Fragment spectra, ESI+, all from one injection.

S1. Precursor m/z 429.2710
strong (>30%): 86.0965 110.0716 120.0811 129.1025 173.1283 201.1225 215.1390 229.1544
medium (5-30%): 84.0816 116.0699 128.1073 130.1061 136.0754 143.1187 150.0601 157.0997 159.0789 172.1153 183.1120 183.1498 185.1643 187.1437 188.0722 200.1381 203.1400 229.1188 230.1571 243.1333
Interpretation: Tentative composition C20H37N4O6+. (p = 0.90). Elutes at 3.8 min.
Fragment ions: 243.1333 C11H19N2O4+ (loss of C9H18N2O2) | 229.1544 C11H21N2O3+ | 229.1188 C10H17N2O4+ | 215.1390 C10H19N2O3+ | 203.1400 C9H19N2O3+ | 187.1437 C9H19N2O2+ | 185.1643 C10H21N2O+ | 183.1498 C10H19N2O+ | 183.1120 C9H15N2O2+ | 173.1283 C8H17N2O2+ | 159.0789 C9H9N3+• | 143.1187 C7H15N2O+ | 136.0754 C8H10NO+ | 129.1025 C6H13N2O+ | 128.1073 C7H14NO+ | 120.0811 C8H10N+ | 116.0699 C5H10NO2+ | 110.0716 C5H8N3+ | 86.0965 C5H12N+ | 84.0816 C5H10N+

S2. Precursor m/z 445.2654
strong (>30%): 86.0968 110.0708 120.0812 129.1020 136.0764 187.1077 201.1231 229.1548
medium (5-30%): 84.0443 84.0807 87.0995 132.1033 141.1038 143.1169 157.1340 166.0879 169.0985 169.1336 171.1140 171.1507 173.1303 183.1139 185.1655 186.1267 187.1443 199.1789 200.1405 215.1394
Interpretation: By mass alone: 169.1336 C9H17N2O+, 157.1340 C8H17N2O+, 136.0764 C8H10NO+, 120.0812 C8H10N+, 110.0708 C5H8N3+, 86.0968 C5H12N+, 84.0807 C5H10N+, 84.0443 C4H6NO+. Possible markers: 136.0764 (tyrosine immonium), 120.0812 (phenylalanine immonium), 110.0708 (histidine immonium). Elutes at 3.8 min.

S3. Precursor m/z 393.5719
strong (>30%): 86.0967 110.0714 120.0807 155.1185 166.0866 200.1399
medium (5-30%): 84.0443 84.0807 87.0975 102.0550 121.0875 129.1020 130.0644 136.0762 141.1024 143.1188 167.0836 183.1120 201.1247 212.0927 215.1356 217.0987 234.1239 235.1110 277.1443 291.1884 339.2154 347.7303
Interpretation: By mass alone: 155.1185 C8H15N2O+, 141.1024 C7H13N2O+, 136.0762 C8H10NO+, 120.0807 C8H10N+, 110.0714 C5H8N3+, 102.0550 C4H8NO2+, 86.0967 C5H12N+, 84.0807 C5H10N+, 84.0443 C4H6NO+. Possible markers: 136.0762 (tyrosine immonium), 120.0807 (phenylalanine immonium), 110.0714 (histidine immonium). Elutes at 4.0 min.

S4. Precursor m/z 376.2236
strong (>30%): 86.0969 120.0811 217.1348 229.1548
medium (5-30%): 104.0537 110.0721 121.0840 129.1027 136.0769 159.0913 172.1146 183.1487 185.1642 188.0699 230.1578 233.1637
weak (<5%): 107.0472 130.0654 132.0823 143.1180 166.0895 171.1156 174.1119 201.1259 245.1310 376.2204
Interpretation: By mass alone: 159.0913 C10H11N2+, 129.1027 C6H13N2O+, 120.0811 C8H10N+, 86.0969 C5H12N+. Possible markers: 120.0811 (phenylalanine immonium), 86.0969 (leucine or isoleucine immonium). Elutes at 4.1 min.

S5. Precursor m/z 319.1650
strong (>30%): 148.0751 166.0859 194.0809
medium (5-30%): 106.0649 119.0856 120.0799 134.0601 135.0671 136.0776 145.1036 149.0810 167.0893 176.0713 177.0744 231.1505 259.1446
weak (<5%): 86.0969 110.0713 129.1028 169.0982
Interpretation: Ion C17H23N2O4+, likely [M+H]+ of C17H22N2O4; structure open. (p = 0.86). Elutes at 4.5 min.
Fragment ions: 259.1446 C15H19N2O2+ (loss of C2H4O2) | 231.1505 C14H19N2O+ (loss of C3H4O3) | 194.0809 C10H12NO3+ (loss of C7H11NO) | 176.0713 C10H10NO2+ (loss of C7H13NO2) | 169.0982 C8H13N2O2+ (loss of C9H10O2) | 166.0859 C9H12NO2+ (loss of C8H11NO2) | 148.0751 C9H10NO+ (loss of C8H13NO3) | 135.0671 C8H9NO+• | 134.0601 C8H8NO+ (loss of C9H15NO3) | 129.1028 C6H13N2O+ (loss of C11H10O3) | 120.0799 C8H10N+ (loss of C9H13NO4) | 119.0856 C9H11+ | 106.0649 C7H8N+ | 86.0969 C5H12N+

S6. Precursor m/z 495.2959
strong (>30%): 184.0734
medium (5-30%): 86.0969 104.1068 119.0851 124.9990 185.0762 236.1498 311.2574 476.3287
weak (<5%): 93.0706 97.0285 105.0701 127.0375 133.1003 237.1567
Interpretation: By mass alone: 119.0851 C9H11+, 104.1068 C5H14NO+, 86.0969 C5H12N+. Possible markers: 104.1068 (choline). Elutes at 6.1 min.

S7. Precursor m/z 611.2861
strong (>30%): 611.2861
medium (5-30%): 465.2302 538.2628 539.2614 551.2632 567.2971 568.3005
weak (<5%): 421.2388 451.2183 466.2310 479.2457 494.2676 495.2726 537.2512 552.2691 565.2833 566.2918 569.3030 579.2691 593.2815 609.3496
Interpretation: Ion C35H39N4O6+, likely [M+H]+ of C35H38N4O6; structure open. Elutes at 6.8 min.

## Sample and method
Organism or sample type: Kyphosus
Instrument: maXis
Run details: method: polar C18, ESI positive, DDA, maXis HD; material: gut digesta; extract: 50% MeOH/H2O; gut section: hindgut 1
Title: Fishgut Samples from Kona June 2019
